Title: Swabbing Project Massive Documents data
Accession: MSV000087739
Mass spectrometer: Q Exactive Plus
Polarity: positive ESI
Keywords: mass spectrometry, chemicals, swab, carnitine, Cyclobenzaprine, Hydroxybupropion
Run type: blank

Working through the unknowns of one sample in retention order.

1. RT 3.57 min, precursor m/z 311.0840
strong (>30%): 293.212 293.175 209.117 [C10H15N3O2+•] 125.060 [C7H9O2+] 107.086 [C8H11+] 106.037 105.034 [C7H5O+] 93.070 [C7H9+] 81.071 [C6H9+] 69.034 [C4H5O+]
-> Tentatively Sulfadimethoxine, COc1cc(NS(=O)(=O)c2ccc(N)cc2)nc(OC)n1 or a related isomer (C12H14N4O4S, [M+H]+). A better scan would help confirm this. Estimated probability 0.68.
Candidates for C12H14N4O4S [M+H]+, with the chance of each: Sulfadimethoxine, COc1cc(NS(=O)(=O)c2ccc(N)cc2)nc(OC)n1, p=0.31; Sulfadoxine, COc1ncnc(NS(=O)(=O)c2ccc(N)cc2)c1OC, p=0.06; sulphamoprine, COc1cc(OC)nc(NS(=O)(=O)c2ccc(N)cc2)n1, p=0.05; something else, p=0.58

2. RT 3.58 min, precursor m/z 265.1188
strong (>30%): 247.132 205.122 121.101 [C9H13+] 109.065 [C7H9O+] 105.070 [C8H9+] 99.044 [C5H7O2+] 95.086 [C7H11+] 95.050 [C6H7O+] 93.070 [C7H9+] 85.065 [C5H9O+]
-> Likely Phenylacetylglutamine, NC(=O)CCC(NC(=O)Cc1ccccc1)C(=O)O (C13H16N2O4, [M+H]+). Likely class: Carboxylic acids and derivatives. A better scan would help confirm this. Estimated probability 0.75.
Candidates for C13H16N2O4 [M+H]+, with the chance of each: Phenylacetylglutamine, NC(=O)CCC(NC(=O)Cc1ccccc1)C(=O)O, p=0.75; something else, p=0.25

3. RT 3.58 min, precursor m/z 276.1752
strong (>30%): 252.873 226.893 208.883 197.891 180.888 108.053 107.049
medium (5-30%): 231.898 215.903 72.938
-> Ion formula probably C20H22N+. The call may need more than this one scan. Some main peaks are unassigned, so the spectrum may be mixed.

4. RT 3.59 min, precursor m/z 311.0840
strong (>30%): 283.025 265.015 [C10H7N3O4S+•] 209.117 [C10H15N3O2+•] 125.096 [C8H13O+] 125.060 [C7H9O2+] 107.086 [C8H11+] 107.050 [C7H7O+] 106.037 105.034 [C7H5O+] 81.070 [C6H9+]
-> Tentatively Sulfadimethoxine, COc1cc(NS(=O)(=O)c2ccc(N)cc2)nc(OC)n1 or a related isomer (C12H14N4O4S, [M+H]+). A better scan would help confirm this. Estimated probability 0.52.
Candidates for C12H14N4O4S [M+H]+, with the chance of each: Sulfadimethoxine, COc1cc(NS(=O)(=O)c2ccc(N)cc2)nc(OC)n1, p=0.23; Sulfadoxine, COc1ncnc(NS(=O)(=O)c2ccc(N)cc2)c1OC, p=0.05; sulphamoprine, COc1cc(OC)nc(NS(=O)(=O)c2ccc(N)cc2)n1, p=0.04; something else, p=0.68

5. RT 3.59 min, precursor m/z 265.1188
strong (>30%): 247.133 205.122 135.081 [C9H11O+] 119.086 [C9H11+] 109.065 [C7H9O+] 99.045 [C5H7O2+] 95.086 [C7H11+] 95.049 [C6H7O+] 93.070 [C7H9+] 81.070 [C6H9+]
-> Likely Phenylacetylglutamine, NC(=O)CCC(NC(=O)Cc1ccccc1)C(=O)O (C13H16N2O4, [M+H]+). Likely class: Carboxylic acids and derivatives. A better scan would help confirm this. Estimated probability 0.75.
Candidates for C13H16N2O4 [M+H]+, with the chance of each: Phenylacetylglutamine, NC(=O)CCC(NC(=O)Cc1ccccc1)C(=O)O, p=0.75; something else, p=0.25

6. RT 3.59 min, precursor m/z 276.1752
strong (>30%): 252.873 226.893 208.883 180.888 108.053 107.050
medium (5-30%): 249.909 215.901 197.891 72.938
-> Ion formula probably C20H22N+. Some main peaks are unassigned, so the spectrum may be mixed.

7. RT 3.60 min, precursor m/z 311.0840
strong (>30%): 283.026 265.015 [C10H7N3O4S+•] 125.096 [C8H13O+] 107.050 [C7H7O+] 106.037 105.034 [C7H5O+]
medium (5-30%): 293.174 125.060 [C7H9O2+] 107.086 [C8H11+] 81.070 [C6H9+]
-> Tentatively Sulfadimethoxine, COc1cc(NS(=O)(=O)c2ccc(N)cc2)nc(OC)n1 or a related isomer (C12H14N4O4S, [M+H]+). A better scan would help confirm this. Estimated probability 0.61.
Candidates for C12H14N4O4S [M+H]+, with the chance of each: Sulfadimethoxine, COc1cc(NS(=O)(=O)c2ccc(N)cc2)nc(OC)n1, p=0.27; Sulfadoxine, COc1ncnc(NS(=O)(=O)c2ccc(N)cc2)c1OC, p=0.06; sulphamoprine, COc1cc(OC)nc(NS(=O)(=O)c2ccc(N)cc2)n1, p=0.04; something else, p=0.63

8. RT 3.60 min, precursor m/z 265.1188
strong (>30%): 247.133 205.122 121.101 [C9H13+] 119.086 [C9H11+] 105.070 [C8H9+] 99.044 [C5H7O2+] 95.086 [C7H11+] 95.050 [C6H7O+] 93.071 [C7H9+] 81.070 [C6H9+]
-> Likely Phenylacetylglutamine, NC(=O)CCC(NC(=O)Cc1ccccc1)C(=O)O (C13H16N2O4, [M+H]+). Likely class: Carboxylic acids and derivatives. A better scan would help confirm this. Estimated probability 0.75.
Candidates for C13H16N2O4 [M+H]+, with the chance of each: Phenylacetylglutamine, NC(=O)CCC(NC(=O)Cc1ccccc1)C(=O)O, p=0.75; something else, p=0.25

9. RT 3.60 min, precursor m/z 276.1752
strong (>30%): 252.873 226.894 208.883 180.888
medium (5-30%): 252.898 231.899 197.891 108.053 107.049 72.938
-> Ion formula probably C20H22N+. Some main peaks are unassigned, so the spectrum may be mixed.

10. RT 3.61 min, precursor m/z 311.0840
strong (>30%): 283.025 265.016 [C10H7N3O4S+•] 106.037 105.034 [C7H5O+] 95.086 [C7H11+] 69.034 [C4H5O+]
medium (5-30%): 293.175 125.096 [C8H13O+] 125.060 [C7H9O2+] 99.045 [C5H7O2+]
-> Tentatively Sulfadimethoxine, COc1cc(NS(=O)(=O)c2ccc(N)cc2)nc(OC)n1 or a related isomer (C12H14N4O4S, [M+H]+). A better scan would help confirm this. Estimated probability 0.63.
Candidates for C12H14N4O4S [M+H]+, with the chance of each: Sulfadimethoxine, COc1cc(NS(=O)(=O)c2ccc(N)cc2)nc(OC)n1, p=0.27; Sulfadoxine, COc1ncnc(NS(=O)(=O)c2ccc(N)cc2)c1OC, p=0.06; sulphamoprine, COc1cc(OC)nc(NS(=O)(=O)c2ccc(N)cc2)n1, p=0.04; something else, p=0.63

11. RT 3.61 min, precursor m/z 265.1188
strong (>30%): 247.133 205.122 121.065 [C8H9O+] 119.086 [C9H11+] 109.065 [C7H9O+] 99.045 [C5H7O2+] 95.086 [C7H11+] 93.070 [C7H9+] 81.071 [C6H9+] 67.055 [C5H7+]
-> Likely Phenylacetylglutamine, NC(=O)CCC(NC(=O)Cc1ccccc1)C(=O)O (C13H16N2O4, [M+H]+). Likely class: Carboxylic acids and derivatives. A better scan would help confirm this. Estimated probability 0.75.
Candidates for C13H16N2O4 [M+H]+, with the chance of each: Phenylacetylglutamine, NC(=O)CCC(NC(=O)Cc1ccccc1)C(=O)O, p=0.75; something else, p=0.25

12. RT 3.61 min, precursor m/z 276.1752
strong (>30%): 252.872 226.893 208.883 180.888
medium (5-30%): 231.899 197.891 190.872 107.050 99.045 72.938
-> Ion formula probably C20H22N+. Some main peaks are unassigned, so the spectrum may be mixed.

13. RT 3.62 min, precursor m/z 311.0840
strong (>30%): 293.174 283.026 265.015 [C10H7N3O4S+•] 125.096 [C8H13O+] 125.060 [C7H9O2+] 106.037 105.034 [C7H5O+] 99.044 [C5H7O2+] 93.070 [C7H9+] 81.071 [C6H9+]
-> [M+H]+ of C12H14N4O4S; probably Sulfadimethoxine, COc1cc(NS(=O)(=O)c2ccc(N)cc2)nc(OC)n1 or a near isomer. A better scan would help confirm this. Estimated probability 0.71.
Candidates for C12H14N4O4S [M+H]+, with the chance of each: Sulfadimethoxine, COc1cc(NS(=O)(=O)c2ccc(N)cc2)nc(OC)n1, p=0.31; Sulfadoxine, COc1ncnc(NS(=O)(=O)c2ccc(N)cc2)c1OC, p=0.06; sulphamoprine, COc1cc(OC)nc(NS(=O)(=O)c2ccc(N)cc2)n1, p=0.05; something else, p=0.58

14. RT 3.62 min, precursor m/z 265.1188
strong (>30%): 247.132 205.122 119.086 [C9H11+] 107.086 [C8H11+] 105.070 [C8H9+] 99.045 [C5H7O2+] 95.086 [C7H11+] 95.050 [C6H7O+] 93.070 [C7H9+] 81.070 [C6H9+]
-> Likely Phenylacetylglutamine, NC(=O)CCC(NC(=O)Cc1ccccc1)C(=O)O (C13H16N2O4, [M+H]+). Likely class: Carboxylic acids and derivatives. A better scan would help confirm this. Estimated probability 0.75.
Candidates for C13H16N2O4 [M+H]+, with the chance of each: Phenylacetylglutamine, NC(=O)CCC(NC(=O)Cc1ccccc1)C(=O)O, p=0.75; something else, p=0.25

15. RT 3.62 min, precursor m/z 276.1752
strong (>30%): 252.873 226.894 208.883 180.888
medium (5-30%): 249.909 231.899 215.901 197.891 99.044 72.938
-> Ion formula probably C20H22N+. Some main peaks are unassigned, so the spectrum may be mixed.

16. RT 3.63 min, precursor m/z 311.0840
strong (>30%): 283.026 265.017 [C10H7N3O4S+•] 209.117 [C10H15N3O2+•] 125.096 [C8H13O+] 125.060 [C7H9O2+] 107.086 [C8H11+] 105.034 [C7H5O+] 95.086 [C7H11+] 93.070 [C7H9+] 81.070 [C6H9+]
-> Tentatively Sulfadimethoxine, COc1cc(NS(=O)(=O)c2ccc(N)cc2)nc(OC)n1 or a related isomer (C12H14N4O4S, [M+H]+). A better scan would help confirm this. Estimated probability 0.68.
Candidates for C12H14N4O4S [M+H]+, with the chance of each: Sulfadimethoxine, COc1cc(NS(=O)(=O)c2ccc(N)cc2)nc(OC)n1, p=0.27; Sulfadoxine, COc1ncnc(NS(=O)(=O)c2ccc(N)cc2)c1OC, p=0.06; sulphamoprine, COc1cc(OC)nc(NS(=O)(=O)c2ccc(N)cc2)n1, p=0.04; something else, p=0.63

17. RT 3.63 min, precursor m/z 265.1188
strong (>30%): 247.132 205.123 109.065 [C7H9O+] 105.070 [C8H9+] 99.044 [C5H7O2+] 95.086 [C7H11+] 95.050 [C6H7O+] 93.070 [C7H9+] 85.065 [C5H9O+] 71.050 [C4H7O+]
-> Ion formula C13H17N2O4+; adduct and structure open. Likely class: Carboxylic acids and derivatives. A better scan would help confirm this. Estimated probability 0.98.

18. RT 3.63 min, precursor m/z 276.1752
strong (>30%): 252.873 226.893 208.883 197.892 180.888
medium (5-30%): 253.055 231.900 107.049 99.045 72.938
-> Ion formula probably C20H22N+. Some main peaks are unassigned, so the spectrum may be mixed.

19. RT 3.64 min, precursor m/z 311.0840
strong (>30%): 293.174 125.096 [C8H13O+] 123.081 [C8H11O+] 107.086 [C8H11+] 105.034 [C7H5O+] 99.045 [C5H7O2+] 95.086 [C7H11+] 93.071 [C7H9+] 81.070 [C6H9+] 69.034 [C4H5O+]
-> [M+H]+ of C12H14N4O4S; probably Sulfadimethoxine, COc1cc(NS(=O)(=O)c2ccc(N)cc2)nc(OC)n1 or a near isomer. A better scan would help confirm this. Estimated probability 0.80.
Candidates for C12H14N4O4S [M+H]+, with the chance of each: Sulfadimethoxine, COc1cc(NS(=O)(=O)c2ccc(N)cc2)nc(OC)n1, p=0.35; Sulfadoxine, COc1ncnc(NS(=O)(=O)c2ccc(N)cc2)c1OC, p=0.07; sulphamoprine, COc1cc(OC)nc(NS(=O)(=O)c2ccc(N)cc2)n1, p=0.05; something else, p=0.53

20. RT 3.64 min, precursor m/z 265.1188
strong (>30%): 247.133 205.123 135.081 [C9H11O+] 121.102 [C9H13+] 119.086 [C9H11+] 109.065 [C7H9O+] 99.045 [C5H7O2+] 95.050 [C6H7O+] 93.070 [C7H9+] 81.070 [C6H9+]
-> Ion formula C13H17N2O4+; adduct and structure open. Likely class: Carboxylic acids and derivatives. A better scan would help confirm this. Estimated probability 0.98.

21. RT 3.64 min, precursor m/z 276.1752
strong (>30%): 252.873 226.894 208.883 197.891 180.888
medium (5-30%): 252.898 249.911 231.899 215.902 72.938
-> Ion formula probably C20H22N+. Some main peaks are unassigned, so the spectrum may be mixed.

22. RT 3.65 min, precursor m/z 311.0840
strong (>30%): 293.175 209.118 125.096 [C8H13O+] 125.060 [C7H9O2+] 109.102 [C8H13+] 109.065 [C7H9O+] 107.086 [C8H11+] 95.086 [C7H11+] 93.070 [C7H9+] 81.070 [C6H9+]
-> [M+H]+ of C12H14N4O4S; probably Sulfadimethoxine, COc1cc(NS(=O)(=O)c2ccc(N)cc2)nc(OC)n1 or a near isomer. A better scan would help confirm this. Estimated probability 0.75.
Candidates for C12H14N4O4S [M+H]+, with the chance of each: Sulfadimethoxine, COc1cc(NS(=O)(=O)c2ccc(N)cc2)nc(OC)n1, p=0.31; Sulfadoxine, COc1ncnc(NS(=O)(=O)c2ccc(N)cc2)c1OC, p=0.06; sulphamoprine, COc1cc(OC)nc(NS(=O)(=O)c2ccc(N)cc2)n1, p=0.05; something else, p=0.58

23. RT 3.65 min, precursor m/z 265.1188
strong (>30%): 247.132 205.122 135.080 [C9H11O+] 109.065 [C7H9O+] 105.070 [C8H9+] 99.045 [C5H7O2+] 95.086 [C7H11+] 95.050 [C6H7O+] 93.070 [C7H9+] 81.070 [C6H9+]
-> Ion formula C13H17N2O4+; adduct and structure open. Likely class: Carboxylic acids and derivatives. A better scan would help confirm this. Estimated probability 0.98.

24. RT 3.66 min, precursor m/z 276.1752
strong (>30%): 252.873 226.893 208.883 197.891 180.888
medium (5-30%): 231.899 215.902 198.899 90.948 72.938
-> Ion formula probably C20H22N+. Some main peaks are unassigned, so the spectrum may be mixed.

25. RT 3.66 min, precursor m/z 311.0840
strong (>30%): 293.174 275.201 125.096 [C8H13O+] 109.065 [C7H9O+] 107.086 [C8H11+] 99.044 [C5H7O2+] 95.086 [C7H11+] 95.050 [C6H7O+] 93.070 [C7H9+] 81.070 [C6H9+]
-> [M+H]+ of C12H14N4O4S; probably Sulfadimethoxine, COc1cc(NS(=O)(=O)c2ccc(N)cc2)nc(OC)n1 or a near isomer. A better scan would help confirm this. Estimated probability 0.78.
Candidates for C12H14N4O4S [M+H]+, with the chance of each: Sulfadimethoxine, COc1cc(NS(=O)(=O)c2ccc(N)cc2)nc(OC)n1, p=0.35; Sulfadoxine, COc1ncnc(NS(=O)(=O)c2ccc(N)cc2)c1OC, p=0.07; sulphamoprine, COc1cc(OC)nc(NS(=O)(=O)c2ccc(N)cc2)n1, p=0.05; something else, p=0.53

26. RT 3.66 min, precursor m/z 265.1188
strong (>30%): 247.133 205.122 135.081 [C9H11O+] 121.101 [C9H13+] 119.086 [C9H11+] 109.065 [C7H9O+] 107.086 [C8H11+] 99.044 [C5H7O2+] 95.050 [C6H7O+] 93.070 [C7H9+]
-> Likely Phenylacetylglutamine, NC(=O)CCC(NC(=O)Cc1ccccc1)C(=O)O (C13H16N2O4, [M+H]+). A better scan would help confirm this. Estimated probability 0.75.
Candidates for C13H16N2O4 [M+H]+, with the chance of each: Phenylacetylglutamine, NC(=O)CCC(NC(=O)Cc1ccccc1)C(=O)O, p=0.75; NC(=O)CCC(NC(=O)C=CC1C=CC=C1)C(=O)O (in silico), p=0.03; something else, p=0.22

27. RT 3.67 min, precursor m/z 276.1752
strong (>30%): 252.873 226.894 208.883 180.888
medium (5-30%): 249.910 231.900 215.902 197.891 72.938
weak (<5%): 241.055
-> Ion formula probably C20H22N+. Some main peaks are unassigned, so the spectrum may be mixed.

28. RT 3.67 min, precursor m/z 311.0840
strong (>30%): 293.174 125.096 [C8H13O+] 125.060 [C7H9O2+] 119.086 [C9H11+] 107.086 [C8H11+] 105.070 [C8H9+] 99.044 [C5H7O2+] 95.086 [C7H11+] 93.070 [C7H9+] 81.070 [C6H9+]
-> Ion formula probably C12H15N4O4S+. A better scan would help confirm this. Estimated probability 0.85.

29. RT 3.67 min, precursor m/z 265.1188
strong (>30%): 247.133 205.122 159.117 [C12H15+] 135.080 [C9H11O+] 109.065 [C7H9O+] 105.070 [C8H9+] 99.045 [C5H7O2+] 95.050 [C6H7O+] 93.070 [C7H9+] 79.055 [C6H7+]
-> Ion formula C13H17N2O4+; adduct and structure open. A better scan would help confirm this. Estimated probability 0.98.

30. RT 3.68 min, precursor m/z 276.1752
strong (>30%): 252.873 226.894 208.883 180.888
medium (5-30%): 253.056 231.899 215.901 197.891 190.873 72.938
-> Ion formula probably C20H22N+. Some main peaks are unassigned, so the spectrum may be mixed.
